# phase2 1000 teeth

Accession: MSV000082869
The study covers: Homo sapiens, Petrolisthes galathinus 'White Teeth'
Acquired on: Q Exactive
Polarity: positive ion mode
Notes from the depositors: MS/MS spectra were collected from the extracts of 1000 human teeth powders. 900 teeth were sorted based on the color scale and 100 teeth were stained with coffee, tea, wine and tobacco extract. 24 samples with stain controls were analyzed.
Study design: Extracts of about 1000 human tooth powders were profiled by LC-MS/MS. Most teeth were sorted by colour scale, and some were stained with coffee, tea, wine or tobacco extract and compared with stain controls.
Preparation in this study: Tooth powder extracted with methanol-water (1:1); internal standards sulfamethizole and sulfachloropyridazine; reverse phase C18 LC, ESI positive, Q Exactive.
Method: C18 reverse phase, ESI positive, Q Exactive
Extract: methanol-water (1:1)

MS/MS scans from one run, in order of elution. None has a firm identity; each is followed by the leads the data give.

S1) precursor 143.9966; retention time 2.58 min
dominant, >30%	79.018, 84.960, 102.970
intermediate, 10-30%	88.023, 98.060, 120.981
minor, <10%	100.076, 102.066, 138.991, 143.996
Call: Probably not a sample metabolite as such: calcium adduct ion, CaC3H6NO3+. Estimated probability 0.58.

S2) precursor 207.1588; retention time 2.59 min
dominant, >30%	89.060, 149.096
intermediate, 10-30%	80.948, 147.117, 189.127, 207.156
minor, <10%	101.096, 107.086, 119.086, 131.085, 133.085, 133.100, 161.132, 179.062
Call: Fragments: 119.086 C9H11+, 101.096 C6H13O+, 89.060 C4H9O2+. [M+H]+ of C10H22O4; probably Triethylene glycol monobutyl ether, CCCCOCCOCCOCCO or a near isomer.

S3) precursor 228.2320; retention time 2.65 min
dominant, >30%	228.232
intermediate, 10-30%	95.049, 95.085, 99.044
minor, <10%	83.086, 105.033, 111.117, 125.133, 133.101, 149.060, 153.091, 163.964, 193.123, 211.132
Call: Peaks explained: 125.133 C9H17+, 111.117 C8H15+, 95.085 C7H11+, 83.086 C6H11+. Composition C14H30NO+; not identified further.

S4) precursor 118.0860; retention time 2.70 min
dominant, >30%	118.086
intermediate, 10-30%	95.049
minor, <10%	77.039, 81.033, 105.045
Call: Tentative composition C5H12NO2+.

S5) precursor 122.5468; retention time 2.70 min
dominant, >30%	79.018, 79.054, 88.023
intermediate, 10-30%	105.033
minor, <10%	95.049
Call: Formula: undetermined. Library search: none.

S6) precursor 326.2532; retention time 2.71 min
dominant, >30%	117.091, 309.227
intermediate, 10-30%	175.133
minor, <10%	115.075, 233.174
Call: Losses from the precursor: NH3 to 309.227. Assigned ions: 309.227 C15H33O6+, 233.174 C12H25O4+, 175.133 C9H19O3+, 117.091 C6H13O2+, 115.075 C6H11O2+. Tentatively PPG (5), CC(O)COC(C)COC(C)COC(C)COC(C)CO or a related isomer (C15H32O6, [M+NH4]+). Class: Organooxygen compounds. Estimated probability 0.57.
Possible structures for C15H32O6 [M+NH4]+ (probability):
  PPG (5), CC(O)COC(C)COC(C)COC(C)COC(C)CO: 33%
  OCCCOCCCOCCCOCCCOCCCO: 22%
  CC(O)COCC(C)OCC(C)OCC(C)OCC(C)O (in silico): 6%
  CC(O)COC(C)COCC(C)OCC(C)OCC(C)O: 4%
  CC(O)COCC(C)OC(C)COCC(C)OC(C)CO: 3%
  other: 32%

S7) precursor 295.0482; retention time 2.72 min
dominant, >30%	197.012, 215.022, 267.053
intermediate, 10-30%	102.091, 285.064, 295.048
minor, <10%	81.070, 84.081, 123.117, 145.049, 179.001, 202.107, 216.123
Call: Losses from the precursor: CO to 267.053. By mass alone: 81.070 C6H9+. Ranked ion formulas (unconfirmed): C13H12ClN2O4+, score 0.11. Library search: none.

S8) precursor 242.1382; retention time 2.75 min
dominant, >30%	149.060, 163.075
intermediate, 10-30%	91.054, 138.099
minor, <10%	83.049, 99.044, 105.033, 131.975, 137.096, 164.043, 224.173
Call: Peaks explained: 163.075 C10H11O2+, 149.060 C9H9O2+, 99.044 C5H7O2+, 91.054 C7H7+. Tentative composition C12H20NO4+. Estimated probability 0.87.
Possible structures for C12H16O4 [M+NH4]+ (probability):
  2-(2-hydroxyethoxy)ethyl 2-phenylacetate, O=C(Cc1ccccc1)OCCOCCO: 12%
  other: 88%

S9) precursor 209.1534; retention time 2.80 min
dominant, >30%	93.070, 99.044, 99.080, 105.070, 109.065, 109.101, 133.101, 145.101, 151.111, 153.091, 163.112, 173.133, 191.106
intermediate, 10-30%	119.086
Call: Losses from the precursor: 2 H2O to 173.133, C2H6O to 163.112, C4H8 to 153.091. Fragment formulas: 145.101 C11H13+, 133.101 C10H13+, 109.065 C7H9O+, 99.044 C5H7O2+. C13H21O2+; most likely C13H20O2 as [M+H]+. No structure assigned. Estimated probability 0.84.

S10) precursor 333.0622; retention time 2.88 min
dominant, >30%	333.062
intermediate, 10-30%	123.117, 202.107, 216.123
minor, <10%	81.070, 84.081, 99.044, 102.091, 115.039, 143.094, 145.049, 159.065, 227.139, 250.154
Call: Composition C12H14N4NaO4S+; not identified further. Another ion of the same compound would help confirm this.

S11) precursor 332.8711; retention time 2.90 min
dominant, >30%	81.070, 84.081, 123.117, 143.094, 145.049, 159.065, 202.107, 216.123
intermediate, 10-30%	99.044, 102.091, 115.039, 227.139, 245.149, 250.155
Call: By mass alone: 123.117 C9H15+, 84.081 C5H10N+, 81.070 C6H9+. Formula: undetermined. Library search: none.

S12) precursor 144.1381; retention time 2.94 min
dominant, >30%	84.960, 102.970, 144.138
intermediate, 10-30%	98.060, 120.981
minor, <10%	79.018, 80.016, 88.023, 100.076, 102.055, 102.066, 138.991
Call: Composition C8H18NO+; not identified further. A better scan would help confirm this. Much of the strong signal is not assigned to this ion.

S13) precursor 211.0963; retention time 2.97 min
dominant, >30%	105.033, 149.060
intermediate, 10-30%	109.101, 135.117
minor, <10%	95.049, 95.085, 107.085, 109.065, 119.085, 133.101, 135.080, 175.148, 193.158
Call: Assigned ions: 149.060 C9H9O2+, 109.101 C8H13+, 107.085 C8H11+, 105.033 C7H5O+. Tentatively 2-(2-Hydroxyethoxy)ethyl benzoate, O=C(OCCOCCO)c1ccccc1 (C11H14O4, [M+H]+). Class: Benzene and substituted derivatives. Estimated probability 0.65.
Possible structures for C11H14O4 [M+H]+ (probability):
  2-(2-Hydroxyethoxy)ethyl benzoate, O=C(OCCOCCO)c1ccccc1: 65%
  other: 35%

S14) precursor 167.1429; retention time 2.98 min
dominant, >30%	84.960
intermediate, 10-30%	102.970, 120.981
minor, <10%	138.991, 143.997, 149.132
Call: Composition C11H19O+; not identified further. A better scan would help confirm this. Much of the strong signal is not assigned to this ion.

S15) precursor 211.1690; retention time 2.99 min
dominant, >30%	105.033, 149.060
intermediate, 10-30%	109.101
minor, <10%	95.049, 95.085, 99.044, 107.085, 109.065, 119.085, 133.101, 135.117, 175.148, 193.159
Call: Assigned ions: 135.117 C10H15+, 109.101 C8H13+, 99.044 C5H7O2+. C13H23O2+; most likely C13H22O2 as [M+H]+. No structure assigned. Much of the strong signal is not assigned to this ion.

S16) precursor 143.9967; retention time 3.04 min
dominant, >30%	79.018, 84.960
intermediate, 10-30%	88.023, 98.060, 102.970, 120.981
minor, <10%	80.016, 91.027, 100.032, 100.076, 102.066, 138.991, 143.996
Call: Probably not a sample metabolite as such: calcium adduct ion, CaC3H6NO3+. Estimated probability 0.58.

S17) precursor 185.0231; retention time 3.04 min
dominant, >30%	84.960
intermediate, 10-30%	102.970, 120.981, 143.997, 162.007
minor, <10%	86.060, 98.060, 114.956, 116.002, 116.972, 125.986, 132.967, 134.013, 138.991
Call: Probably not a sample metabolite as such: calcium adduct ion, CaC5H9N2O3+. Estimated probability 0.93.

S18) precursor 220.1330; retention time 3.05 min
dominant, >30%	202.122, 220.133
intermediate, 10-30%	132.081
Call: Losses from the precursor: H2O to 202.122. Assigned ions: 202.122 C13H16NO+, 132.081 C9H10N+. C13H18NO2+; most likely C13H17NO2 as [M+H]+. No structure assigned. Estimated probability 0.88.

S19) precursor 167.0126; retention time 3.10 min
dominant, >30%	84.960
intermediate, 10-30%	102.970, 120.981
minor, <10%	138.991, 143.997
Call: Likely inorganic or metal-containing ion. Estimated probability 0.80.

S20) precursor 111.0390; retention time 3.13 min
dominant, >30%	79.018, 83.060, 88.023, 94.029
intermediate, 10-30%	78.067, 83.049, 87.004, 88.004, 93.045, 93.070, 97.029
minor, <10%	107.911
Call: Formula: undetermined. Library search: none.

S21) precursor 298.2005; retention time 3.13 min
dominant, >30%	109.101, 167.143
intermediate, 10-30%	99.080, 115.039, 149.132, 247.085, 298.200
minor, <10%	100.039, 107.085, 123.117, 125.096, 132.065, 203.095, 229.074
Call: Fragment formulas: 167.143 C11H19O+, 149.132 C11H17+, 132.065 C5H10NO3+, 115.039 C5H7O3+, 109.101 C8H13+, 99.080 C6H11O+. Tentative composition C16H28NO4+. Estimated probability 0.85.

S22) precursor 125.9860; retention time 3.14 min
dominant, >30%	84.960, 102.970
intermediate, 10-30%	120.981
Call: Probably not a sample metabolite as such: calcium adduct ion, CaC3H4NO2+. Estimated probability 0.65.

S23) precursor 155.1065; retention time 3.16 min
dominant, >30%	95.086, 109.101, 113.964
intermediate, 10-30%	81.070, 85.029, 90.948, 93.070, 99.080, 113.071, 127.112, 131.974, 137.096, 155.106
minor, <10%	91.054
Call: Losses from the precursor: H2O to 137.096, CO to 127.112, CH2O2 to 109.101, C2H4O2 to 95.086. Main product ions: 109.101 C8H13+, 95.086 C7H11+, 85.029 C4H5O2+. C9H15O2+; most likely C9H14O2 as [M+H]+. No structure assigned. Estimated probability 0.83.
Possible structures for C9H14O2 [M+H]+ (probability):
  4-Oxo-2-nonenal, CCCCCC(=O)C=CC=O: 6%
  5-pentyl-3H-furan-2-one, CCCCCC1=CCC(=O)O1: 6%
  2-propan-2-ylcyclohexane-1,4-dione, CC(C)C1CC(=O)CCC1=O: 3%
  other: 85%

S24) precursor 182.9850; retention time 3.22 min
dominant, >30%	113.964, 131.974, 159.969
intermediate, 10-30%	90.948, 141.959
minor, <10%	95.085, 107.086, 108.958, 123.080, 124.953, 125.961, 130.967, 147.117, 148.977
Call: Likely inorganic or metal-containing ion. Estimated probability 0.80.

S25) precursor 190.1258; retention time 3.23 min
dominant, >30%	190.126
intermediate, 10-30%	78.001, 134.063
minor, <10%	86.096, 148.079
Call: Losses from the precursor: C4H8 to 134.063. Assigned ions: 148.079 C6H14NOS+, 134.063 C5H12NOS+, 86.096 C5H12N+, 78.001 CH4NOS+. C9H20NOS+; most likely C9H19NOS as [M+H]+. No structure assigned. Estimated probability 0.87.

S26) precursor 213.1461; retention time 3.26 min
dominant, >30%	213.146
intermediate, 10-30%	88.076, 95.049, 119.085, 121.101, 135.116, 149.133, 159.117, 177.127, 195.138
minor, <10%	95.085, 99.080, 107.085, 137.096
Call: Formula: undetermined. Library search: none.

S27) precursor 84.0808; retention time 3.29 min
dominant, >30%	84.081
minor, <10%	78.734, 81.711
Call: Tentative composition C5H10N+. A better scan would help confirm this.

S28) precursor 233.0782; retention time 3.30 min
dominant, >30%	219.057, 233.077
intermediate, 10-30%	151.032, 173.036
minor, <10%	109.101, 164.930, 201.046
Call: Composition C11H14NaO4+; not identified further. Another ion of the same compound would help confirm this.

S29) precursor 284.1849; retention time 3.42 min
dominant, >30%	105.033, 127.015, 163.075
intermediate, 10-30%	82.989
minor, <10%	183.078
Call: Tentative composition C15H26NO4+. Much of the strong signal is not assigned to this ion.
